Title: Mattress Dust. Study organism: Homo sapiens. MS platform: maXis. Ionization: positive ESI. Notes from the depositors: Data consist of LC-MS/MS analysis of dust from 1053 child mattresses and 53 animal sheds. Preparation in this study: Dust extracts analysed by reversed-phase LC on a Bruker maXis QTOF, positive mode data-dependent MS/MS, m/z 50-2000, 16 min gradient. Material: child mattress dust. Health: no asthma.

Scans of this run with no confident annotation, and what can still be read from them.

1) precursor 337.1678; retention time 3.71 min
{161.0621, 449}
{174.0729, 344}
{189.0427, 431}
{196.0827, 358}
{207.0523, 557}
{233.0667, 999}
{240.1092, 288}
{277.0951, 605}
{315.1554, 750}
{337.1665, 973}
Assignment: Reads as calcium adduct ion (CaC17H29O4+).

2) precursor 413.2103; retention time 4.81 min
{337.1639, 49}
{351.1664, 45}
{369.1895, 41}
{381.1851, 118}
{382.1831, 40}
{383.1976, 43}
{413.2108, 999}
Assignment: [M+Na]+ of C15H30N6O6; best candidate, uncertain: Hexa(methoxymethyl)melamine, COCN(COC)c1nc(N(COC)COC)nc(N(COC)COC)n1. Class: Organonitrogen compounds.
Assigned peaks: 351.1664 = C14H24N4NaO5+ | 381.1851 = C14H26N6NaO5+ | 383.1976 = C14H28N6NaO5+ | 413.2108 = C15H30N6NaO6+ (precursor)
Candidates for C15H30N6O6 [M+Na]+, with the chance of each: Hexa(methoxymethyl)melamine, COCN(COC)c1nc(N(COC)COC)nc(N(COC)COC)n1 0.51 | COCN(CCO)c1nc(N(COC)COC)nc(N(COC)COC)n1 0.08 | COCN(COC)c1nc(N(CCO)CCO)nc(N(COC)COC)n1 0.05 | other 0.36

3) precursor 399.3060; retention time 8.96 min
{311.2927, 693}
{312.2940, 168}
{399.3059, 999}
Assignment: Tentative composition C21H44NaO5+. This ion alone may not settle the call.
Assigned peaks: 311.2927 = C20H39O2+ | 399.3059 = C21H44NaO5+ (precursor)

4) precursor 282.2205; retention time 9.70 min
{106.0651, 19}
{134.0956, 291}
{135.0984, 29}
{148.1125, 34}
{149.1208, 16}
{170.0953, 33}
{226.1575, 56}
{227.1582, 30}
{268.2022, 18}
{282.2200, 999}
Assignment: Likely DBDPA, CC(C)(C)c1ccc(Nc2ccc(C(C)(C)C)cc2)cc1 (C20H27N, [M+H]+). Class: Benzene and substituted derivatives.
Assigned peaks: 106.0651 = C7H8N+ | 134.0956 = C9H12N+ | 148.1125 = C10H14N+ | 170.0953 = C12H12N+ | 226.1575 = C16H20N+ | 282.2200 = C20H28N+ (precursor)
Candidates for C20H27N [M+H]+, with the chance of each: DBDPA, CC(C)(C)c1ccc(Nc2ccc(C(C)(C)C)cc2)cc1 0.82 | other 0.18

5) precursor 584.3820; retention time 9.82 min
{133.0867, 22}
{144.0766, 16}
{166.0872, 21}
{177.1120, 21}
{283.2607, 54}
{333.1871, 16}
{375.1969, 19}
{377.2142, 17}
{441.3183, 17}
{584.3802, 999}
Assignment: Formula candidates: C31H54NO9+ (score 0.12, explains 100%). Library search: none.
